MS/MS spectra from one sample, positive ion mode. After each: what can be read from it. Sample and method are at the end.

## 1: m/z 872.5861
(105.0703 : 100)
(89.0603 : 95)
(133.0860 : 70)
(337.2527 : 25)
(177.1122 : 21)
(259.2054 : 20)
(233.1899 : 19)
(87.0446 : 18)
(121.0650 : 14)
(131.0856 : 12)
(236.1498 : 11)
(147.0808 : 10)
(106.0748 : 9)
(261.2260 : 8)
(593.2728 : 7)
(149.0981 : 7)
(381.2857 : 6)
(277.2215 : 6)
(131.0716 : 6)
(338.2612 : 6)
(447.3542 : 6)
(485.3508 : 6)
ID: Fragments with one fitting formula: 131.0856 C10H11+, 105.0703 C8H9+, 89.0603 C4H9O2+, 87.0446 C4H7O2+. Often a marker: 89.0603 (polyethylene glycol unit); isomers are possible. Formula: undetermined. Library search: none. It comes off at 5.8 min.

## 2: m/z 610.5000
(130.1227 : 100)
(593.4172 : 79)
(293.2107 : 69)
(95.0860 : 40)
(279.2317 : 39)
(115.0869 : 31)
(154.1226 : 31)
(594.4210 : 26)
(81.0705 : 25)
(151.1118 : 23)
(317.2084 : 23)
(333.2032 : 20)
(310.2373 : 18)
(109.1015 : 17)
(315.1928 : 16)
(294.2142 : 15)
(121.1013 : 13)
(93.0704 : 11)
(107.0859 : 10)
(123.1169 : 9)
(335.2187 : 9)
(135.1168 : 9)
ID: Ion formula probably C36H68NO6+. This scan alone may not settle the call. Confidence 0.84. It comes off at 5.8 min.

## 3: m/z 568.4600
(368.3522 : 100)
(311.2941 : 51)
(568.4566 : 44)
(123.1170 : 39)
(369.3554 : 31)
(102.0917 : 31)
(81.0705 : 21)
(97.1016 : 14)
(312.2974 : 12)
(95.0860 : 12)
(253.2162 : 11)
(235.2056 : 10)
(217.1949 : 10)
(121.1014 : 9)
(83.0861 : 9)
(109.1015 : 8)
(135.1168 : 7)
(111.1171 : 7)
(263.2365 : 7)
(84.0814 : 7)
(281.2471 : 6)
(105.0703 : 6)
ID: Likely formula C33H61NO6 ([M+H]+, ion C33H62NO6+). Confidence 0.81. It comes off at 5.8 min.
Candidates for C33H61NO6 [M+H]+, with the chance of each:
  CCCCCCCCCCCCCCCCCC(=O)OCCN1C(C)(C)CC(OC(=O)CCC(=O)O)CC1(C)C (in silico) (22%)
  not listed (78%)

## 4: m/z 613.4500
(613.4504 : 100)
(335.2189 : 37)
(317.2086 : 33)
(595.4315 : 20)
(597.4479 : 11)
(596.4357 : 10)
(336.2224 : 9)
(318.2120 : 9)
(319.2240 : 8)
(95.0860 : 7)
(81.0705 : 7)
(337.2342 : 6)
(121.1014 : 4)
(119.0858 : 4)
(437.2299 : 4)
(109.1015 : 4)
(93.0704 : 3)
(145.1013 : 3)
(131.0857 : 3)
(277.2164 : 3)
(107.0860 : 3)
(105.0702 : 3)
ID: Fragments with one fitting formula: 121.1014 C9H13+, 119.0858 C9H11+, 109.1015 C8H13+, 95.0860 C7H11+, 81.0705 C6H9+. Formula: undetermined. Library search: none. It comes off at 5.9 min.

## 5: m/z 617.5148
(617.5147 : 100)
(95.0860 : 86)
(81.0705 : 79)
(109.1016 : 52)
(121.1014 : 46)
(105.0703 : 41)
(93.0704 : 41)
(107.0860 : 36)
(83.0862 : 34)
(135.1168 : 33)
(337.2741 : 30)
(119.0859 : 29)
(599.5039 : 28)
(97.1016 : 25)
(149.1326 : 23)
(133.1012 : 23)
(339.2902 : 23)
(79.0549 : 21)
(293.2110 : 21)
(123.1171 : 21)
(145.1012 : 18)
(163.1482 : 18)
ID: Losses from the precursor: H2O to 599.5039. Fragments with one fitting formula: 121.1014 C9H13+, 109.1016 C8H13+, 105.0703 C8H9+, 95.0860 C7H11+, 81.0705 C6H9+. Formula: undetermined. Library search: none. It comes off at 5.7 min.

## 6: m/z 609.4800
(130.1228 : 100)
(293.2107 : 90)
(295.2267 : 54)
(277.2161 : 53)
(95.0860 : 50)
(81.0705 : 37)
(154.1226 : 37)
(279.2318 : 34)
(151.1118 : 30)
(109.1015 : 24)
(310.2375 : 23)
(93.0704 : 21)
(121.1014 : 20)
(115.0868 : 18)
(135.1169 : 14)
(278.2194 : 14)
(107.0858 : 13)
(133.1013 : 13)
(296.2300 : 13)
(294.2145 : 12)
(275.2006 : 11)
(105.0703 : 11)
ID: Fragments with one fitting formula: 121.1014 C9H13+, 109.1015 C8H13+, 95.0860 C7H11+, 93.0704 C7H9+, 81.0705 C6H9+. Formula: undetermined. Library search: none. It comes off at 5.8 min.

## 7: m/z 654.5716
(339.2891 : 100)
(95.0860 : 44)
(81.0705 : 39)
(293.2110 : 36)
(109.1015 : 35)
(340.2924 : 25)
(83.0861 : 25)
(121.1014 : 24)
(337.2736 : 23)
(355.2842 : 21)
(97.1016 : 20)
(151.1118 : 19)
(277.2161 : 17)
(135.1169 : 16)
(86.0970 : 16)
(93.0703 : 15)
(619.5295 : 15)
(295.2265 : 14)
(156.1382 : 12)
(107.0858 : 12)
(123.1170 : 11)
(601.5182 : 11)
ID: Fragments with one fitting formula: 121.1014 C9H13+, 109.1015 C8H13+, 95.0860 C7H11+, 83.0861 C6H11+, 81.0705 C6H9+. Formula: undetermined. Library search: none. It comes off at 5.8 min.

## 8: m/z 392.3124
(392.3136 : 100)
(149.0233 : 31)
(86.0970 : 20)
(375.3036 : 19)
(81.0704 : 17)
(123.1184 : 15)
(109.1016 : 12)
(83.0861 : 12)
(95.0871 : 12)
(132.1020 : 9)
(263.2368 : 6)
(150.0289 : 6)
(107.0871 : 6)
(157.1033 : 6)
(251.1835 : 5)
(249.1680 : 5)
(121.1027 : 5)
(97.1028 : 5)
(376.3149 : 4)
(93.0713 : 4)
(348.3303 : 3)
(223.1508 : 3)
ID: Ion formula probably C22H43NNaO3+. This ion alone may not settle the call. It comes off at 5.8 min.

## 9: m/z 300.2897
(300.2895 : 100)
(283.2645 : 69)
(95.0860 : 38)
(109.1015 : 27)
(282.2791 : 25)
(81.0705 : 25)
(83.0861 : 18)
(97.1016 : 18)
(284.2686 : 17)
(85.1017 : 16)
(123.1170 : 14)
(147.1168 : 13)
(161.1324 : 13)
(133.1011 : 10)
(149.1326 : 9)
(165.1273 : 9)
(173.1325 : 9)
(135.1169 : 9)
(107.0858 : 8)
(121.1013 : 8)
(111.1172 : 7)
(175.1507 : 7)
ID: Losses from the precursor: NH3 to 283.2645, H2O to 282.2791. Fragment formulas: 283.2645 C18H35O2+, 282.2791 C18H36NO+, 109.1015 C8H13+, 95.0860 C7H11+. Likely Palmitoylethanolamide, CCCCCCCCCCCCCCCC(=O)NCCO or a close isomer (C18H37NO2, [M+H]+). Class: Organonitrogen compounds. Confidence 0.71. It comes off at 5.6 min.
Candidates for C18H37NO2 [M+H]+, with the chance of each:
  Palmitoylethanolamide, CCCCCCCCCCCCCCCC(=O)NCCO (71%)
  2-aminoethyl hexadecanoate, CCCCCCCCCCCCCCCC(=O)OCCN (4%)
  not listed (25%)

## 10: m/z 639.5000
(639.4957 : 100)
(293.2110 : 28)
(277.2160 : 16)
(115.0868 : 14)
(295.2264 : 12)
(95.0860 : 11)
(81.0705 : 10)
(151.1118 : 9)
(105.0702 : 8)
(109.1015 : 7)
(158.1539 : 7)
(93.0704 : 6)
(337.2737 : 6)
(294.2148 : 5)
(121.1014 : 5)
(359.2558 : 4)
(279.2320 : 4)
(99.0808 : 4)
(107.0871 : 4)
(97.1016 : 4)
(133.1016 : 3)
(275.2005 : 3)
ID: Fragments with one fitting formula: 115.0868 C5H11N2O+, 109.1015 C8H13+, 105.0702 C8H9+, 95.0860 C7H11+, 81.0705 C6H9+. Formula: undetermined. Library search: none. It comes off at 5.6 min.

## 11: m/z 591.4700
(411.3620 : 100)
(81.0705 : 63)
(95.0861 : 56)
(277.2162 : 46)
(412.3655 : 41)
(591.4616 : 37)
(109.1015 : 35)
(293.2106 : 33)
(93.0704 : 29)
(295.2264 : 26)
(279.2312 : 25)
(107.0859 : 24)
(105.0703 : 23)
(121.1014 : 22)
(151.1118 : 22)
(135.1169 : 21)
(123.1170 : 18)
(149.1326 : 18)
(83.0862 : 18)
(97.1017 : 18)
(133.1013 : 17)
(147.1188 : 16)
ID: Fragments with one fitting formula: 109.1015 C8H13+, 107.0859 C8H11+, 95.0861 C7H11+, 93.0704 C7H9+, 81.0705 C6H9+. Ranked ion formulas (unconfirmed): C35H63N2O5+ (100% of fragment height). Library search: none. It comes off at 5.8 min.

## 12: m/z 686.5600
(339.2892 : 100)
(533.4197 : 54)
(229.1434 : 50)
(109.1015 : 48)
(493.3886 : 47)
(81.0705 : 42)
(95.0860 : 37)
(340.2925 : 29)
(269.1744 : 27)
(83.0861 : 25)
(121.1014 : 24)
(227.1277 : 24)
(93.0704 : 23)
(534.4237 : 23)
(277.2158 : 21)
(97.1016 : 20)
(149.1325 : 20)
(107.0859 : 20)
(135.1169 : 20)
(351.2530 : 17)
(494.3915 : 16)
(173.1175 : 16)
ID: Ion formula probably C39H76NO8+. It comes off at 6.0 min.

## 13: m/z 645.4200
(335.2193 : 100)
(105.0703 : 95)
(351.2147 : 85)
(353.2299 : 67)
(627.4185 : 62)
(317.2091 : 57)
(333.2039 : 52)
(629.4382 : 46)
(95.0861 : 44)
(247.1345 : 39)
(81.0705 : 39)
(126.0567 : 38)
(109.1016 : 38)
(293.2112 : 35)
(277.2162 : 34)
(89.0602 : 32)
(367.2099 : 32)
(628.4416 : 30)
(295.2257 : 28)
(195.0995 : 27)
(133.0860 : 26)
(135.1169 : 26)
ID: Fragments with one fitting formula: 109.1016 C8H13+, 105.0703 C8H9+, 95.0861 C7H11+, 89.0602 C4H9O2+, 81.0705 C6H9+. Often a marker: 89.0602 (polyethylene glycol unit); isomers are possible. Formula: undetermined. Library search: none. It comes off at 5.7 min.

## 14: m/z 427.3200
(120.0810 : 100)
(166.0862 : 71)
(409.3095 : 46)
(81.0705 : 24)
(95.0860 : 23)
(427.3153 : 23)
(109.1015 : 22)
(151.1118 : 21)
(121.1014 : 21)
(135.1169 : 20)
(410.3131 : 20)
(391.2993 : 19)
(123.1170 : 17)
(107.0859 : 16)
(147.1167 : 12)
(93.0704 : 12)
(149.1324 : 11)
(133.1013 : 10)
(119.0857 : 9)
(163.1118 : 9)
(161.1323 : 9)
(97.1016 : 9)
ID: Losses from the precursor: H2O to 409.3095, 2 H2O to 391.2993. Fragments with one fitting formula: 121.1014 C9H13+, 120.0810 C8H10N+, 109.1015 C8H13+, 95.0860 C7H11+, 81.0705 C6H9+. Often a marker: 120.0810 (phenylalanine immonium); isomers are possible. Formula: undetermined. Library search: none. It comes off at 5.7 min.

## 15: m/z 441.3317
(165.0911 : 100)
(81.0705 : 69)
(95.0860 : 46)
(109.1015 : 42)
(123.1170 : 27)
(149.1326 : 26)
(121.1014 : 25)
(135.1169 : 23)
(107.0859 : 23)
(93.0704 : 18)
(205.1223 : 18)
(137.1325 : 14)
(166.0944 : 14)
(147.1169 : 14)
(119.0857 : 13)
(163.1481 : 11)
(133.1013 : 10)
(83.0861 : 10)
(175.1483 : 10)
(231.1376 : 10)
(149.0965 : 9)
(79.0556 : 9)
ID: Fragments with one fitting formula: 149.1326 C11H17+, 123.1170 C9H15+, 109.1015 C8H13+, 95.0860 C7H11+, 81.0705 C6H9+. Ranked ion formulas (unconfirmed): C24H45N2O5+ (100% of fragment height). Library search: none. It comes off at 6.0 min.

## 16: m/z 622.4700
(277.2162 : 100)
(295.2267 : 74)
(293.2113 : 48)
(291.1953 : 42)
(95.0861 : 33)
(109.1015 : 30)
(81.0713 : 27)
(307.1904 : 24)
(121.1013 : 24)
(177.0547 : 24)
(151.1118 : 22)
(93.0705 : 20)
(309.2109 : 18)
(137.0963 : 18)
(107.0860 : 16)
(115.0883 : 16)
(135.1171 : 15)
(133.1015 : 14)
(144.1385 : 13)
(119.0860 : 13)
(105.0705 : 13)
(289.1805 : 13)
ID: Assigned ions: 295.2267 C18H31O3+, 293.2113 C18H29O3+, 291.1953 C18H27O3+, 277.2162 C18H29O2+. Likely formula C36H60O7 ([M+NH4]+, ion C36H64NO7+). Confidence 0.75. It comes off at 6.0 min.

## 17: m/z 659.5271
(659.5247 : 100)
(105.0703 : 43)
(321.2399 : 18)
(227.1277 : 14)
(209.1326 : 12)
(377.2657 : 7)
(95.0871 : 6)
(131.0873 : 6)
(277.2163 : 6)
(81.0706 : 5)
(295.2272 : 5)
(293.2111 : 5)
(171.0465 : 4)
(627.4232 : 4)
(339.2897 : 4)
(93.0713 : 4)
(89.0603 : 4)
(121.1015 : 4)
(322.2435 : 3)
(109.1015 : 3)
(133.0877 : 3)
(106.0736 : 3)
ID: Fragments with one fitting formula: 121.1015 C9H13+, 109.1015 C8H13+, 105.0703 C8H9+, 89.0603 C4H9O2+, 81.0706 C6H9+. Formula: undetermined. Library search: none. It comes off at 5.8 min.

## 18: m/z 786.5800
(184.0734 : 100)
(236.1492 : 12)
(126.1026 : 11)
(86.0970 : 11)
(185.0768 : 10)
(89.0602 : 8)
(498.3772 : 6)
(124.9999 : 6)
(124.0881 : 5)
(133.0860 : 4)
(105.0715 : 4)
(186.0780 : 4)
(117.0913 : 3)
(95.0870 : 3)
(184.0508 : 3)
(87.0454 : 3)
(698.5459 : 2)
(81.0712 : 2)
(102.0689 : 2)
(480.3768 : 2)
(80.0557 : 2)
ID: Fragments with one fitting formula: 126.1026 C6H12N3+, 89.0602 C4H9O2+, 86.0970 C5H12N+. Formula: undetermined. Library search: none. It comes off at 6.0 min.

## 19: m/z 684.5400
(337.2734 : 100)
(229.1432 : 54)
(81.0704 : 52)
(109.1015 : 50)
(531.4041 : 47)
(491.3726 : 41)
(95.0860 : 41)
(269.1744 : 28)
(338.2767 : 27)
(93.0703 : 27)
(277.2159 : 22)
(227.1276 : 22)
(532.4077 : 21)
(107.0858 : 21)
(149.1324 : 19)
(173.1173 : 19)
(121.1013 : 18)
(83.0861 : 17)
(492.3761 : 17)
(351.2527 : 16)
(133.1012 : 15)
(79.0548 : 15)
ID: Fragments with one fitting formula: 109.1015 C8H13+, 107.0858 C8H11+, 95.0860 C7H11+, 93.0703 C7H9+, 81.0704 C6H9+. Formula: undetermined. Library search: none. It comes off at 5.8 min.

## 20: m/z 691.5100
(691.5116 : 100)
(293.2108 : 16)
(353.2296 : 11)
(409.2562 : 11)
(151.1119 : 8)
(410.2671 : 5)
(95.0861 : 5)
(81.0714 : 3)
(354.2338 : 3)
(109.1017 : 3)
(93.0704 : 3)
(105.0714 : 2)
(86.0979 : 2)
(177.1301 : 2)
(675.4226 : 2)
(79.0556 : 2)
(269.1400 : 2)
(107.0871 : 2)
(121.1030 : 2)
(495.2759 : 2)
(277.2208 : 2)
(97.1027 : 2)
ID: Fragments with one fitting formula: 109.1017 C8H13+, 95.0861 C7H11+, 93.0704 C7H9+. Formula: undetermined. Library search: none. It comes off at 6.0 min.

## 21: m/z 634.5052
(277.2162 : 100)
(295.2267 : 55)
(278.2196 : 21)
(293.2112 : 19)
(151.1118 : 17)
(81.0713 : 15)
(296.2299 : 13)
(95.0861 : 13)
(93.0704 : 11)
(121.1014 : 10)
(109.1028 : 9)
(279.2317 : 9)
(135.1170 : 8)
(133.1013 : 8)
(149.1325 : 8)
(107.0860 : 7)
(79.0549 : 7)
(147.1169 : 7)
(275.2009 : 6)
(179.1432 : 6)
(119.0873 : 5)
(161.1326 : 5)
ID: Fragments with one fitting formula: 135.1170 C10H15+, 133.1013 C10H13+, 121.1014 C9H13+, 95.0861 C7H11+, 93.0704 C7H9+. Ranked ion formulas (unconfirmed): C38H68NO6+ (80% of fragment height). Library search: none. It comes off at 6.0 min.

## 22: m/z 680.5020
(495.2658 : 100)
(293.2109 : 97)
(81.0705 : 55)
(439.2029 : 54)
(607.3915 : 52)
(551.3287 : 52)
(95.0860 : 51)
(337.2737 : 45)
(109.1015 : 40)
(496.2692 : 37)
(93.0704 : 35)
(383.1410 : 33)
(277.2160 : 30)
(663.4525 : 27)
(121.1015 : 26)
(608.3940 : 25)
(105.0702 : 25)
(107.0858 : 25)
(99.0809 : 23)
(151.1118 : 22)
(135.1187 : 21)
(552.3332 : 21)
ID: Fragments with one fitting formula: 121.1015 C9H13+, 109.1015 C8H13+, 95.0860 C7H11+, 93.0704 C7H9+, 81.0705 C6H9+. Formula: undetermined. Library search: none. It comes off at 5.9 min.

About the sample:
Species: Zea mays
Instrument: Q-Exactive
Run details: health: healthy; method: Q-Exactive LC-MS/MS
Title: 3D-Maize I
